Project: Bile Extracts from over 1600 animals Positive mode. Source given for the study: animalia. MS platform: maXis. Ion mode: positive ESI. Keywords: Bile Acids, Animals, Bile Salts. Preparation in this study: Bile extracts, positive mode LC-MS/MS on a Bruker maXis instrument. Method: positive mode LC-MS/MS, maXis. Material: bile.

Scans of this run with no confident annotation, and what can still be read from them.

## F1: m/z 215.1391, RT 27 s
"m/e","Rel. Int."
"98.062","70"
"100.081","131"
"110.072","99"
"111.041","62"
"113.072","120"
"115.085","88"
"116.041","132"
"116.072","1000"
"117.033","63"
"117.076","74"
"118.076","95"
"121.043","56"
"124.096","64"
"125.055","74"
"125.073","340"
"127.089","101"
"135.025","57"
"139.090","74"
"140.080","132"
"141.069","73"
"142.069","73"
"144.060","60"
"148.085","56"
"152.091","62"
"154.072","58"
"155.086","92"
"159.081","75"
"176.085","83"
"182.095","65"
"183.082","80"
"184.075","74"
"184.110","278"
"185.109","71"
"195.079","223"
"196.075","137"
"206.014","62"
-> Composition C10H19N2O3+; not identified further. This scan alone may not settle the call. Some main peaks are unassigned, so the spectrum may be mixed.

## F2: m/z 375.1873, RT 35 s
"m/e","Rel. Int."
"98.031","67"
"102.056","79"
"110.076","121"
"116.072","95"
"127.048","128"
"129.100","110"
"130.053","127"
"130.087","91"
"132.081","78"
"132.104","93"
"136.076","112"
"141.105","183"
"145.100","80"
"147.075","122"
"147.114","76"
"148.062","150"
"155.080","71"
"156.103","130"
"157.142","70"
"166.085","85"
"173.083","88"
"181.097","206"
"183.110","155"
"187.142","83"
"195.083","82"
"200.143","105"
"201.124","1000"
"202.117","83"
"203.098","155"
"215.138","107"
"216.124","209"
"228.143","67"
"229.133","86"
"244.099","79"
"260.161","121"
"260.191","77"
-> Ion C15H27N4O7+, likely [M+H]+ of C15H26N4O7; structure open. This scan alone may not settle the call.
Structure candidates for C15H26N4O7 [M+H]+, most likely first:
- Asp-Ile-Gln, CCC(C)C(NC(=O)C(N)CC(=O)O)C(=O)NC(CCC(N)=O)C(=O)O: 0.08
- Asp-Leu-Gln, CC(C)CC(NC(=O)C(N)CC(=O)O)C(=O)NC(CCC(N)=O)C(=O)O: 0.07
- Leu-Asp-Gln, CC(C)CC(N)C(=O)NC(CC(=O)O)C(=O)NC(CCC(N)=O)C(=O)O: 0.03
- something else: 0.82
Annotated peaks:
- m/z 102.056 C4H8NO2+
- m/z 116.072 C5H10NO2+
- m/z 130.087 C6H12NO2+
- m/z 132.081 C9H10N+
- m/z 136.076 C8H10NO+
- m/z 145.100 C11H13+
- m/z 147.075 C5H11N2O3+
- m/z 155.080 C7H11N2O2+
- m/z 156.103 C8H14NO2+
- m/z 166.085 C9H12NO2+
- m/z 181.097 C9H13N2O2+ (loss of C6H14N2O5)
- m/z 183.110 C4H15N4O4+ (loss of C11H12O3)
- m/z 200.143 C14H18N+ (loss of CH9N3O7)
- m/z 201.124 C9H17N2O3+ (loss of C6H10N2O4)
- m/z 202.117 C8H16N3O3+ (loss of C7H11NO4)
- m/z 215.138 C10H19N2O3+ (loss of C5H8N2O4)
- m/z 216.124 C10H18NO4+ (loss of C5H9N3O3)
- m/z 229.133 C14H17N2O+ (loss of CH10N2O6)
- m/z 260.161 C11H22N3O4+ (loss of C4H5NO3)

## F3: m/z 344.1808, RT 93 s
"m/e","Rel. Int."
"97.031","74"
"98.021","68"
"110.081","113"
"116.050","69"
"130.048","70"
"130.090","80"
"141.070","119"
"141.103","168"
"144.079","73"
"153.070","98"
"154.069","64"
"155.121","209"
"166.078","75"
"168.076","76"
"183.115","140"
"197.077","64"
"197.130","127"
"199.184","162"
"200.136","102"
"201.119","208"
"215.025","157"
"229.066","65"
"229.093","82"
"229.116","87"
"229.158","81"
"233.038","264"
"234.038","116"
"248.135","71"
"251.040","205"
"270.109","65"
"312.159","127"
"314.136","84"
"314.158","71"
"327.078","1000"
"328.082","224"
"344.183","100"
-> Mass differences fit C8H13NO5 to 141.103. Fragments with one fitting formula: 141.070 C11H9+, 116.050 C8H6N+. No confident formula. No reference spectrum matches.

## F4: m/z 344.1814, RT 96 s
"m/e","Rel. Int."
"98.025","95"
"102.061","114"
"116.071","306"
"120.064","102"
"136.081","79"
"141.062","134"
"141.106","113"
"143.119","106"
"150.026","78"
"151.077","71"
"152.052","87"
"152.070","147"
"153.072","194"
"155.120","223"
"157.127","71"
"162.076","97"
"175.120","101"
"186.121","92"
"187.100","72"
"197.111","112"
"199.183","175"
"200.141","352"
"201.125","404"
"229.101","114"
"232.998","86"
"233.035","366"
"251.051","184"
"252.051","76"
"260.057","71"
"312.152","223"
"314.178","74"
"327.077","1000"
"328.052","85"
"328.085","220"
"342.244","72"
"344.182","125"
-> Fragments with one fitting formula: 143.119 C7H15N2O+, 120.064 C4H10NO3+, 116.071 C5H10NO2+. No confident formula. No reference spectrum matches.

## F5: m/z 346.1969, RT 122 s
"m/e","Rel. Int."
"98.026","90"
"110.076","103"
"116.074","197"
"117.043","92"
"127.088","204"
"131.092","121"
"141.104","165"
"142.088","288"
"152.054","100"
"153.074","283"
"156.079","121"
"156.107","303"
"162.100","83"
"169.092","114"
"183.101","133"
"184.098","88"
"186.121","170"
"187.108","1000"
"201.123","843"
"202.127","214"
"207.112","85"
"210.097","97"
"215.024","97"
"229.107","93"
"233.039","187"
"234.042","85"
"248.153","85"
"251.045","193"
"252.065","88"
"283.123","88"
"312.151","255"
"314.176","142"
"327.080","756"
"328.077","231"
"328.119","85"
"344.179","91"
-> Composition C15H28N3O6+; not identified further. This scan alone may not settle the call.

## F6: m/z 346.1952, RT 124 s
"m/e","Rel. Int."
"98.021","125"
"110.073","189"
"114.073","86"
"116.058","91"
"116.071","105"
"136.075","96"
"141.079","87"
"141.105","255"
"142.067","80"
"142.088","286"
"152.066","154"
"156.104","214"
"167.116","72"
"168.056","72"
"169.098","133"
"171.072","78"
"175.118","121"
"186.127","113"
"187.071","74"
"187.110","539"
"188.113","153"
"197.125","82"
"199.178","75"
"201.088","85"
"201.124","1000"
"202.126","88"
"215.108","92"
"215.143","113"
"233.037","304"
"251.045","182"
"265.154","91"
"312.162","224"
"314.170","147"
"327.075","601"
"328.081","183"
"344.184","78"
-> Ion C15H28N3O6+, likely [M+H]+ of C15H27N3O6; structure open. This scan alone may not settle the call.
Annotated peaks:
- m/z 116.071 C5H10NO2+
- m/z 136.075 C8H10NO+
- m/z 152.066 C3H10N3O4+ (loss of C12H18O2)
- m/z 167.116 C9H15N2O+ (loss of C6H13NO5)
- m/z 168.056 C10H6N3+ (loss of C5H22O6)
- m/z 169.098 C8H13N2O2+ (loss of C7H15NO4)
- m/z 186.127 C13H16N+ (loss of C2H12N2O6)
- m/z 187.071 C7H11N2O4+ (loss of C8H17NO2)
- m/z 201.088 C8H13N2O4+ (loss of C7H15NO2)
- m/z 201.124 C9H17N2O3+ (loss of C6H11NO3)
- m/z 215.108 C14H15O2+ (loss of CH13N3O4)
- m/z 265.154 C14H21N2O3+ (loss of CH7NO3)
- m/z 314.170 C14H24N3O5+ (loss of CH4O)

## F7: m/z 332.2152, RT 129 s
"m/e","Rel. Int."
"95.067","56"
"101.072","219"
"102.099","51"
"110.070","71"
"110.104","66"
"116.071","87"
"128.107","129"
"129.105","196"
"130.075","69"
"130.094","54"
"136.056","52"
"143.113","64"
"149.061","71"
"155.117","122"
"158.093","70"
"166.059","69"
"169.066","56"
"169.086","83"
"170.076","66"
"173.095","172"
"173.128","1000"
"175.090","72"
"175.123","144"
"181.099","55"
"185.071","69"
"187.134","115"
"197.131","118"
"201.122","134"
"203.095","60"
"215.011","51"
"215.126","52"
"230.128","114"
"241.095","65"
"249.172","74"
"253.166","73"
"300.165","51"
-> Fragments with one fitting formula: 116.071 C5H10NO2+, 101.072 C4H9N2O+. No confident formula. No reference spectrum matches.

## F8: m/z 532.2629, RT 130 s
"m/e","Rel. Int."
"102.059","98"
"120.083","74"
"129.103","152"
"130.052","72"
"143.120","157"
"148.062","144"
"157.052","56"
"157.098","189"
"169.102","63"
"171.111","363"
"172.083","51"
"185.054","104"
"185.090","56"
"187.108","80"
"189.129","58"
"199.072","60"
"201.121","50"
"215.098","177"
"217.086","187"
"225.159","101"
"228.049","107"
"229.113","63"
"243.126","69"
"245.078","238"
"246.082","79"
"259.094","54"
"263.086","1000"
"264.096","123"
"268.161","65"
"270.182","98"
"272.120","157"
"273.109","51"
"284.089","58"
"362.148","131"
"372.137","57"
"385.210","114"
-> Fragments with one fitting formula: 169.102 C13H13+, 129.103 C6H13N2O+. No confident formula. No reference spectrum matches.

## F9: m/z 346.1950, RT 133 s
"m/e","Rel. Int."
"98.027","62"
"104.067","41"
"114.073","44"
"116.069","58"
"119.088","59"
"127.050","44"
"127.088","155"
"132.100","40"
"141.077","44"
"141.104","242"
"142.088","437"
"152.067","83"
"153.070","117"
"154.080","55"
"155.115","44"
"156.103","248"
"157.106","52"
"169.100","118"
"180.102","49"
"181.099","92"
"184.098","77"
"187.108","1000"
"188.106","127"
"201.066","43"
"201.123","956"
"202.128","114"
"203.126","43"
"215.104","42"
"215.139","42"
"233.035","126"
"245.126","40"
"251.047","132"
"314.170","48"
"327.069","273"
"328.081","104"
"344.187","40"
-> Tentative composition C15H28N3O6+. This scan alone may not settle the call.
Structure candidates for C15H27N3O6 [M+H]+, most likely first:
- Val-Asp-Ile, CCC(C)C(NC(=O)C(CC(=O)O)NC(=O)C(N)C(C)C)C(=O)O: 0.20
- Leu-Asp-Val, CC(C)CC(N)C(=O)NC(CC(=O)O)C(=O)NC(C(=O)O)C(C)C: 0.08
- Val-Asp-Leu, CC(C)CC(NC(=O)C(CC(=O)O)NC(=O)C(N)C(C)C)C(=O)O: 0.03
- Ile-Asp-Val, CCC(C)C(N)C(=O)NC(CC(=O)O)C(=O)NC(C(=O)O)C(C)C: 0.03
- something else: 0.66
Annotated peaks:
- m/z 116.069 C5H10NO2+
- m/z 127.050 C5H7N2O2+
- m/z 132.100 C6H14NO2+
- m/z 152.067 C3H10N3O4+ (loss of C12H18O2)
- m/z 153.070 C12H9+ (loss of C3H19N3O6)
- m/z 169.100 C13H13+ (loss of C2H15N3O6)
- m/z 180.102 C10H14NO2+ (loss of C5H14N2O4)
- m/z 181.099 C14H13+ (loss of CH15N3O6)
- m/z 184.098 C9H14NO3+ (loss of C6H14N2O3)
- m/z 187.108 C8H15N2O3+ (loss of C7H13NO3)
- m/z 188.106 C12H14NO+ (loss of C3H14N2O5)
- m/z 201.123 C9H17N2O3+ (loss of C6H11NO3)
- m/z 215.104 C9H15N2O4+ (loss of C6H13NO2)
- m/z 215.139 C10H19N2O3+ (loss of C5H9NO3)
- m/z 314.170 C14H24N3O5+ (loss of CH4O)

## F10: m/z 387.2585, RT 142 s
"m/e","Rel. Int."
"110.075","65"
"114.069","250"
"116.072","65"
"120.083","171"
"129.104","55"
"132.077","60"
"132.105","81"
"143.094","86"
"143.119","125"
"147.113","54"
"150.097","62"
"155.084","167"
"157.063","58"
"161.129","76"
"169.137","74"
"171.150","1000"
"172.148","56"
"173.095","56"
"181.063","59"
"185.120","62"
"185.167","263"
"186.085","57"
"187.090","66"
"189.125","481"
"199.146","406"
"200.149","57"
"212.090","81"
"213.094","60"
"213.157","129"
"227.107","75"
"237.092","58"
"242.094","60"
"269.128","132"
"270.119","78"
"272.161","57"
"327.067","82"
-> Fragments with one fitting formula: 129.104 C6H13N2O+, 116.072 C5H10NO2+. No confident formula. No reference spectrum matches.

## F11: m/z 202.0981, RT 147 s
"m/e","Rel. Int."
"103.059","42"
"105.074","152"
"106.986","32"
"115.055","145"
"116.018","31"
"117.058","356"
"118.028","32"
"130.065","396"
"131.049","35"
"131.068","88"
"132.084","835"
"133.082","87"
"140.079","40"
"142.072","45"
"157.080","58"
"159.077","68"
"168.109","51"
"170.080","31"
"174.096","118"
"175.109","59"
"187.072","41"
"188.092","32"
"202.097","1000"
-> Tentative composition C11H12N3O+. This scan alone may not settle the call.

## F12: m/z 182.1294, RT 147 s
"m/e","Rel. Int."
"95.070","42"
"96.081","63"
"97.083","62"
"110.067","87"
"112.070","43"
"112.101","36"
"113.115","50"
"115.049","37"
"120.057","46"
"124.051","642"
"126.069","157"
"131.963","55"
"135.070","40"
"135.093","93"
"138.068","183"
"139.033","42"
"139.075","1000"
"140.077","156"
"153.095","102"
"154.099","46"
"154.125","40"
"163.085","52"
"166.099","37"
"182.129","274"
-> Ion C9H16N3O+, likely [M+H]+ of C9H15N3O; structure open. This scan alone may not settle the call.
Annotated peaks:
- m/z 96.081 C6H10N+ (loss of C3H6N2O)
- m/z 124.051 C5H6N3O+ (loss of C4H10)
- m/z 135.093 C8H11N2+ (loss of CH5NO)
- m/z 182.129 C9H16N3O+ (precursor)

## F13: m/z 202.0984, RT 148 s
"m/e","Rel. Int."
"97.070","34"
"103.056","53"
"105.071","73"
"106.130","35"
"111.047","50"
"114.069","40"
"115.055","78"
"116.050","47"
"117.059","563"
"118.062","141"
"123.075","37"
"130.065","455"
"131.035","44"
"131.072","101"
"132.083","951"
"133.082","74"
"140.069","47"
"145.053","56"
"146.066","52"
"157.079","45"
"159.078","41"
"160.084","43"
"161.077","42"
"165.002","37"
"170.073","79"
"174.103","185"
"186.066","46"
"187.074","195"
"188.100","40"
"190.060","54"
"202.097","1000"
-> Tentative composition C11H12N3O+. This scan alone may not settle the call.

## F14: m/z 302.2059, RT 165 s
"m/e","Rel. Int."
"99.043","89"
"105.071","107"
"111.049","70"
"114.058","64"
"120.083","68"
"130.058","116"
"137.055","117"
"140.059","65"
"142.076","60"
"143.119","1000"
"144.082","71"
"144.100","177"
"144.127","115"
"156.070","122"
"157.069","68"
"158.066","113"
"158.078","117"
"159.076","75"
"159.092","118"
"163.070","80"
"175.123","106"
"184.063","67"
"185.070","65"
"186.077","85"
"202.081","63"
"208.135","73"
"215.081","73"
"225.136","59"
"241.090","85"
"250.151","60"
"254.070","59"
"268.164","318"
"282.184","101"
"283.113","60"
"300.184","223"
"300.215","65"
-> Ion C14H28N3O4+, likely [M+H]+ of C14H27N3O4; structure open. This scan alone may not settle the call.
Structure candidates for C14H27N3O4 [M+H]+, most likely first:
- Gly-Ile-Ile, CCC(C)C(NC(=O)C(NC(=O)CN)C(C)CC)C(=O)O: 0.11
- Gly-Ile-Leu, CCC(C)C(NC(=O)CN)C(=O)NC(CC(C)C)C(=O)O: 0.10
- Gly-Leu-Ile, CCC(C)C(NC(=O)C(CC(C)C)NC(=O)CN)C(=O)O: 0.08
- Ala-Val-Ile, CCC(C)C(NC(=O)C(NC(=O)C(C)N)C(C)C)C(=O)O: 0.06
- Gly-Leu-Leu, CC(C)CC(NC(=O)C(CC(C)C)NC(=O)CN)C(=O)O: 0.04
- something else: 0.61
Annotated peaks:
- m/z 99.043 C5H7O2+
- m/z 105.071 C8H9+ (loss of C6H19N3O4)
- m/z 137.055 C3H9N2O4+ (loss of C11H19N)
- m/z 143.119 C7H15N2O+ (loss of C7H13NO3)
- m/z 144.082 C10H10N+ (loss of C4H18N2O4)
- m/z 144.100 C7H14NO2+ (loss of C7H14N2O2)
- m/z 159.076 C6H11N2O3+ (loss of C8H17NO)
- m/z 159.092 C10H11N2+ (loss of C4H17NO4)
- m/z 163.070 C5H11N2O4+ (loss of C9H17N)
- m/z 175.123 C11H15N2+ (loss of C3H13NO4)
- m/z 186.077 C8H12NO4+ (loss of C6H16N2)
- m/z 202.081 C7H12N3O4+ (loss of C7H16)
- m/z 268.164 C13H22N3O3+ (loss of CH6O)

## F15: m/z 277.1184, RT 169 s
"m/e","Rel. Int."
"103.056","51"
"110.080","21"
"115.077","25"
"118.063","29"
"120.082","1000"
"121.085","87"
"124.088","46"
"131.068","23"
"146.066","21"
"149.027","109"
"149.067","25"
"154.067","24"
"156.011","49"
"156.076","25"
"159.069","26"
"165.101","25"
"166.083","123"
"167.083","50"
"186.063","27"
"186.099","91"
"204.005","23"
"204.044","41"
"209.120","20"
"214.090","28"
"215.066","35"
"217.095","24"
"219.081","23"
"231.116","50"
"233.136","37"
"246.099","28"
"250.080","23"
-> Tentative composition C14H17N2O4+. Likely class: Carboxylic acids and derivatives.
Annotated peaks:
- m/z 120.082 C8H10N+ (loss of C6H7NO4)
- m/z 167.083 C8H11N2O2+ (loss of C6H6O2)

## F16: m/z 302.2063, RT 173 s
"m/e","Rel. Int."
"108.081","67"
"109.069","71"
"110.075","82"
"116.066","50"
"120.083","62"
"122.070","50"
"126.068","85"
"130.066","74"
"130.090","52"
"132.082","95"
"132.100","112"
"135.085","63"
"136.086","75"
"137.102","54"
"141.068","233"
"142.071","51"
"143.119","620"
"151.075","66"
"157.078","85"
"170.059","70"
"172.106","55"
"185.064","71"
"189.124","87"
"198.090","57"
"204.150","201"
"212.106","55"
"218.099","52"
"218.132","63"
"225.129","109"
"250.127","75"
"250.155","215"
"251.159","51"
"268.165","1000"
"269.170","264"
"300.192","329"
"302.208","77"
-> Ion C14H28N3O4+, likely [M+H]+ of C14H27N3O4; structure open. This scan alone may not settle the call.
Structure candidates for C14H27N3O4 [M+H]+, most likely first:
- Val-Ala-Ile, CCC(C)C(NC(=O)C(C)NC(=O)C(N)C(C)C)C(=O)O: 0.15
- Gly-Ile-Ile, CCC(C)C(NC(=O)C(NC(=O)CN)C(C)CC)C(=O)O: 0.05
- Gly-Leu-Ile, CCC(C)C(NC(=O)C(CC(C)C)NC(=O)CN)C(=O)O: 0.03
- something else: 0.77
Annotated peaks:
- m/z 108.081 C7H10N+ (loss of C7H18N2O4)
- m/z 122.070 C6H8N3+ (loss of C8H20O4)
- m/z 130.066 C9H8N+ (loss of C5H20N2O4)
- m/z 136.086 C7H10N3+ (loss of C7H18O4)
- m/z 143.119 C7H15N2O+ (loss of C7H13NO3)
- m/z 151.075 C9H11O2+ (loss of C5H17N3O2)
- m/z 172.106 C7H14N3O2+ (loss of C7H14O2)
- m/z 189.124 C8H17N2O3+ (loss of C6H11NO)
- m/z 204.150 C12H18N3+ (loss of C2H10O4)
- m/z 250.155 C13H20N3O2+ (loss of CH8O2)
- m/z 268.165 C13H22N3O3+ (loss of CH6O)
- m/z 302.208 C14H28N3O4+ (precursor)
